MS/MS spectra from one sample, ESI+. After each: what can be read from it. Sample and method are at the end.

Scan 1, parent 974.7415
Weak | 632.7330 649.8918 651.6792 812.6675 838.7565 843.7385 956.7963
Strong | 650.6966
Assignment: Ion formula probably C54H104NO13+. A better scan would help confirm this. RT 54.0 min.

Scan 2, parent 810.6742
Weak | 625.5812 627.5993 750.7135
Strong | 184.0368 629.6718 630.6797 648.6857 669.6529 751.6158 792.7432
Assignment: Ion formula probably C48H92NO8+. A better scan would help confirm this. Some main peaks are unassigned, so the spectrum may be mixed. RT 54.1 min.

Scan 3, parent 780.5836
Weak | 184.0098 389.2883 [C24H39NO3+•] 393.2931 420.9191 639.5656 [C43H75O3+] 721.4832
Strong | 361.2458 392.2791 420.2900 762.6097
Assignment: Probably PE O-40:5, C45H82NO7P, as [M+H]+. A better scan would help confirm this. Estimated probability 0.90. RT 54.4 min.

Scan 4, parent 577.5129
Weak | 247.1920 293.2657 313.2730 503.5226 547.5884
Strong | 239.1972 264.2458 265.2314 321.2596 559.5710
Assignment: Composition C37H69O4+; not identified further. A better scan would help confirm this. RT 54.7 min.

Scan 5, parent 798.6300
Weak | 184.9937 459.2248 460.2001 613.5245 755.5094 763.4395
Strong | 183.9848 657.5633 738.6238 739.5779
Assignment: Ion formula probably C46H89NO7P+. A better scan would help confirm this. Some main peaks are unassigned, so the spectrum may be mixed. RT 54.8 min.

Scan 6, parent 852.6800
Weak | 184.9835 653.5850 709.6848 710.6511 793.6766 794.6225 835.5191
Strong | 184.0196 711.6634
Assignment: Ion formula probably C50H95NO7P+. A better scan would help confirm this. RT 54.9 min.

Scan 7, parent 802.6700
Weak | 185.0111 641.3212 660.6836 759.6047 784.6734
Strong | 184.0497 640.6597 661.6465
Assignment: Ion formula probably C46H92NO9+. A better scan would help confirm this. RT 55.2 min.

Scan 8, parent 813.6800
Weak | 627.6106 650.8467 753.8176 754.6016
Strong | 183.9991 [C3H7NO6P+] 628.5619 651.6576 [C43H87O3+] 795.6759
Assignment: A weak lead: SM 42:2;O2, C47H93N2O6P, [M+H]+. A better scan would help confirm this. Estimated probability 0.58. RT 55.8 min.

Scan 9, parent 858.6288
Weak | 475.1556 717.6678 840.6816
Strong | 385.2478 [C21H38O4P+] 474.3679
Assignment: Composition C51H89NO7P+; not identified further. Class: Glycerophospholipids. A better scan would help confirm this. Estimated probability 0.96. RT 55.9 min.

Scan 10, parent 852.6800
Weak | 184.9909 579.5662 [C38H75O3+] 653.5777 710.9116 793.5857 794.6830 835.4935
Strong | 183.9937 711.6574 [C48H87O3+] 852.6877
Assignment: Ion formula probably C50H95NO7P+. RT 55.9 min.

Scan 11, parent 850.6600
Weak | 551.5438 577.5658 [C42H73+] 651.5631 [C37H80O6P+] 710.3608 791.6703 832.6839
Strong | 184.0281 709.6464 790.7060
Assignment: Ion formula probably C50H93NO7P+. RT 56.0 min.

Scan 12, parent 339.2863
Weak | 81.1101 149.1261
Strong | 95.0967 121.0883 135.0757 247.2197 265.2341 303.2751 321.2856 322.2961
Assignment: Composition C21H39O3+; not identified further. A better scan would help confirm this. Some main peaks are unassigned, so the spectrum may be mixed. RT 56.4 min.

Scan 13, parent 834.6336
Weak | 184.0061 361.2481 [C19H38O4P+] 475.0635 693.6254 [C44H86O3P+] 816.6334
Strong | 474.3546 [C29H48NO4+]
Assignment: Composition C49H89NO7P+; not identified further. Class: Glycerophospholipids. A better scan would help confirm this. Estimated probability 0.91. RT 56.6 min.

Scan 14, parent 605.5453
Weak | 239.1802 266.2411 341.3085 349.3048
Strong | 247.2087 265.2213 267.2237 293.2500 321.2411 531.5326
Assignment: Composition C39H73O4+; not identified further. A better scan would help confirm this. RT 56.6 min.

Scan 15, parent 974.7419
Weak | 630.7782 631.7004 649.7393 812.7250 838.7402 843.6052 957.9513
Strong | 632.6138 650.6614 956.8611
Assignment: Ion formula probably C54H104NO13+. A better scan would help confirm this. Some main peaks are unassigned, so the spectrum may be mixed. RT 56.7 min.

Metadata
Species: Homo sapiens
Acquired on: LTQ Orbitrap Velos
Preparation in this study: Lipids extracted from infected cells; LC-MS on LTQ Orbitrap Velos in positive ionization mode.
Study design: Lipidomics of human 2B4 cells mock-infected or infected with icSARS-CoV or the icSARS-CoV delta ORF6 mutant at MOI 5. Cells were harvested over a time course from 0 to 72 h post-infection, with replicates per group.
Strain: 2B4
Dose: MOI 5
Method: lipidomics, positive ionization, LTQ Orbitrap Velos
Treatment: icSARS-CoV delta ORF6 mutant infection
Material: cells
Time: 48 h post-infection
Data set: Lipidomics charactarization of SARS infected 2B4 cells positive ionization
Tags: proteomics
